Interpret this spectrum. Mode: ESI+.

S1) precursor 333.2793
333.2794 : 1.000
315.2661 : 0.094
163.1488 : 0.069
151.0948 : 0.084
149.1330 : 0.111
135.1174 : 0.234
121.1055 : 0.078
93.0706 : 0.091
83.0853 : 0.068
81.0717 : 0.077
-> Ion formula C22H37O2+; adduct and structure open. Observed at 401 s.

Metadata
Organism or sample type: Homo sapiens
MS platform: maXis
Study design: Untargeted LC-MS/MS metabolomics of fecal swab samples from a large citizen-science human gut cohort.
Material: feces
Extract: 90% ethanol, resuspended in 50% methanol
Clinical group: unhealthy (not otherwise specified)
Project: AmericanGut3K dataset
